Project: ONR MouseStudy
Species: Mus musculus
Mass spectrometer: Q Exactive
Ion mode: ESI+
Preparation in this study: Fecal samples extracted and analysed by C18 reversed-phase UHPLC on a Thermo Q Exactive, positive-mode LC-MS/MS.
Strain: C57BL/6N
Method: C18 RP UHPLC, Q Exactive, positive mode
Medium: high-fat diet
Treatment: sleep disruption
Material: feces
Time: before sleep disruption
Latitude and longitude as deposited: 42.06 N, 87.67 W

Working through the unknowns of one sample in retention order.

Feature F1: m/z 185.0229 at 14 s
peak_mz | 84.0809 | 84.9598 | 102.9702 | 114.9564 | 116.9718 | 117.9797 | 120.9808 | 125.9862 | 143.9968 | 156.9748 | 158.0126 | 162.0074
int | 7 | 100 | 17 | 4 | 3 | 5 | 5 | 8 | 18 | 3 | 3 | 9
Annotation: Reads as calcium adduct ion (CaC5H9N2O3+).

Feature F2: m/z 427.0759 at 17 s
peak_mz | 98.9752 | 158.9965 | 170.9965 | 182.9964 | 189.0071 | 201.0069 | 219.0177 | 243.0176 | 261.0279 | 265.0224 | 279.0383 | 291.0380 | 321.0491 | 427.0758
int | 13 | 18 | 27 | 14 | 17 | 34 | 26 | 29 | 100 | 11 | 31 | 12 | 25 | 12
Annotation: Likely metal adduct ion.

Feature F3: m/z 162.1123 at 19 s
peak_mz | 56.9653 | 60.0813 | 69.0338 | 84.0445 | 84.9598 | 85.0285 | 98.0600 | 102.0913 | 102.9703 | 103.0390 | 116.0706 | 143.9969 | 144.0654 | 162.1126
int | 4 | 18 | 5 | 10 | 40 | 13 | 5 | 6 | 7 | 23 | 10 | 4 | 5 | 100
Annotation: Composition C7H16NO3+; not identified further. This scan alone may not settle the call.
Peak formulas, by exact mass: 60.0813 C3H10N+ | 69.0338 C4H5O+ (C3H11NO2 lost) | 84.0445 C4H6NO+ (C3H10O2 lost) | 85.0285 C4H5O2+ (C3H11NO lost) | 98.0600 C5H8NO+ (C2H8O2 lost) | 102.0913 C5H12NO+ (C2H4O2 lost) | 103.0390 C4H7O3+ (C3H9N lost) | 116.0706 C5H10NO2+ (C2H6O lost) | 162.1126 C7H16NO3+ (precursor)

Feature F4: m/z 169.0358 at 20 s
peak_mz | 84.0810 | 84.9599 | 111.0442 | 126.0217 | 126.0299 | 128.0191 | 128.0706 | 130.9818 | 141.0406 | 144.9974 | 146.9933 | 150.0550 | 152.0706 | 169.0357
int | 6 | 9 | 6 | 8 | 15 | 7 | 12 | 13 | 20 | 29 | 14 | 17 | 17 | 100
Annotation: Composition C5H5N4O3+; not identified further.

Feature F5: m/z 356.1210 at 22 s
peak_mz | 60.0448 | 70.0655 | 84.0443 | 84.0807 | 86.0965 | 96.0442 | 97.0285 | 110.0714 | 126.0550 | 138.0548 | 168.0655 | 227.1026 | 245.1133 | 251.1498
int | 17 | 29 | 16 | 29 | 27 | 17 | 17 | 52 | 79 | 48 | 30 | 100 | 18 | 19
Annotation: Low-mass fragments fit 86.0965 C5H12N+, 84.0807 C5H10N+, 84.0443 C4H6NO+, 70.0655 C4H8N+, 60.0448 C2H6NO+. Formula: undetermined. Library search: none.

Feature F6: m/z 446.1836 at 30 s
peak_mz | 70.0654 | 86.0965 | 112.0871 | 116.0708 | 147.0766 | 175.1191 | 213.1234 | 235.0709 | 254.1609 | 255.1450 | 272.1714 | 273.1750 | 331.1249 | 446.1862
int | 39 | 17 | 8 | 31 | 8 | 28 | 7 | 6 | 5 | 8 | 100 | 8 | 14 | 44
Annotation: Low-mass fragments fit 147.0766 C5H11N2O3+, 116.0708 C5H10NO2+, 86.0965 C5H12N+, 70.0654 C4H8N+. Formula: undetermined. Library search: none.

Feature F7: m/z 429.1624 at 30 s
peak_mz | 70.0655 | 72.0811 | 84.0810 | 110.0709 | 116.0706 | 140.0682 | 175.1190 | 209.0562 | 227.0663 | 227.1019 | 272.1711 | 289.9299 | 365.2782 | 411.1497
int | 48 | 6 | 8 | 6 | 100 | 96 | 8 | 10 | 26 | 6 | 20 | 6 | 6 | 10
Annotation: Low-mass fragments fit 116.0706 C5H10NO2+, 110.0709 C5H8N3+, 84.0810 C5H10N+, 72.0811 C4H10N+, 70.0655 C4H8N+. Formula: undetermined. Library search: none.

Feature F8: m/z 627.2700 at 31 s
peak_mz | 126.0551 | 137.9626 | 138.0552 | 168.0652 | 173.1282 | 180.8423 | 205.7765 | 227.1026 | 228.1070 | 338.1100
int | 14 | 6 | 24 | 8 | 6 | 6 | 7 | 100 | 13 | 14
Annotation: Low-mass fragments fit 138.0552 C7H8NO2+, 126.0551 C6H8NO2+. Ranked ion formulas (unconfirmed): C36H39N2O8+, score 0.11. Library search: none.

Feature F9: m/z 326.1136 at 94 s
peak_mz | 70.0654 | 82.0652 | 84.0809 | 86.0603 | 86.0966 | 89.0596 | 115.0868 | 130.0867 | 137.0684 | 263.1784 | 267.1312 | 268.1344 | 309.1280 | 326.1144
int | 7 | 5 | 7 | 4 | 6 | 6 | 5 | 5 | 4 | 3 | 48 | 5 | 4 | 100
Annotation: Ranked ion formulas (unconfirmed): C15H18F2N3OS+, score 0.54. If right, neutral C15H17F2N3OS, [M+H]+. Assuming C15H18F2N3OS+: assigned ions: 267.1312 C14H17F2N2O+, 115.0868 C5H11N2O+, 86.0966 C5H12N+, 86.0603 C4H8NO+, 84.0809 C5H10N+, 82.0652 C5H8N+, 70.0654 C4H8N+. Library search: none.

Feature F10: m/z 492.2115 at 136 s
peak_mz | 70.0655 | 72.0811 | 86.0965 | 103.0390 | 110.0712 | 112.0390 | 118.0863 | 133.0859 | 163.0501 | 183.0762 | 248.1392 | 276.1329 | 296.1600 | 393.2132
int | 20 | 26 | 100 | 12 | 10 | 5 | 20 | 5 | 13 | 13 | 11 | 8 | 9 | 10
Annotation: Low-mass fragments fit 118.0863 C5H12NO2+, 110.0712 C5H8N3+, 103.0390 C4H7O3+, 86.0965 C5H12N+, 72.0811 C4H10N+, 70.0655 C4H8N+. Ranked ion formulas (unconfirmed): C27H30N3O6+, score 0.08. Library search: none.

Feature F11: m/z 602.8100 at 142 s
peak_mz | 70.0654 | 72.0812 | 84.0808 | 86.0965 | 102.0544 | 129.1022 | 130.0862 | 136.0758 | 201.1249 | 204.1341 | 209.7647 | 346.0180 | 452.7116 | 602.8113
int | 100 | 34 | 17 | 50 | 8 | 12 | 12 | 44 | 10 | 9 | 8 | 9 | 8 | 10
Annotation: Low-mass fragments fit 136.0758 C8H10NO+, 102.0544 C4H8NO2+, 86.0965 C5H12N+, 84.0808 C5H10N+, 72.0812 C4H10N+, 70.0654 C4H8N+. Formula: undetermined. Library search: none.

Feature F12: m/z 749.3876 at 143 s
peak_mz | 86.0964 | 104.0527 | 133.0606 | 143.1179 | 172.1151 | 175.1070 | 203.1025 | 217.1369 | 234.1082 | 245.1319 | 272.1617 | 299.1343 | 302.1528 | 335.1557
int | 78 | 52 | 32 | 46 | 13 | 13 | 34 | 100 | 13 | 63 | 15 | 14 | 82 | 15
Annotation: Low-mass fragments fit 86.0964 C5H12N+. Formula: undetermined. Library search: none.

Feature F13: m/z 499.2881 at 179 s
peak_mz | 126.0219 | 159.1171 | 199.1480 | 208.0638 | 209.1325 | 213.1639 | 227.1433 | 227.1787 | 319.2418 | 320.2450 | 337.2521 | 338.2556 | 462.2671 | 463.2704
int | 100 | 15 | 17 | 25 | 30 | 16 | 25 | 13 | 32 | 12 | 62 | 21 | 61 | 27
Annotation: Low-mass fragments fit 159.1171 C12H15+. Formula: undetermined. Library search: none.

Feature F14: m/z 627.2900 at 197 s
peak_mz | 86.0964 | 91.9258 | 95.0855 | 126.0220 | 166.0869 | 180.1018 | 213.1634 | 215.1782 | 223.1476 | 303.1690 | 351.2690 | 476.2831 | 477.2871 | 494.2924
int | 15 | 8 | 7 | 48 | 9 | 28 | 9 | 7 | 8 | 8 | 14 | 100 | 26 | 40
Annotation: Low-mass fragments fit 95.0855 C7H11+, 86.0964 C5H12N+. Formula: undetermined. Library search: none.

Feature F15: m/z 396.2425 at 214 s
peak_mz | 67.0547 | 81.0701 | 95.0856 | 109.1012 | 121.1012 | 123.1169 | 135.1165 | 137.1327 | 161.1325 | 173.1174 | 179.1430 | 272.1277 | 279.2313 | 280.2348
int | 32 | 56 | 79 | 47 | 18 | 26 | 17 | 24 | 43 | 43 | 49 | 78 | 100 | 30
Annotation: Likely formula C18H34O6S ([M+NH4]+, ion C18H38NO6S+).
Peak formulas, by exact mass: 67.0547 C5H7+ | 81.0701 C6H9+ | 95.0856 C7H11+ | 109.1012 C8H13+ | 121.1012 C9H13+ | 123.1169 C9H15+ | 135.1165 C10H15+ | 137.1327 C10H17+ | 161.1325 C12H17+ | 173.1174 C9H17O3+ | 179.1430 C12H19O+
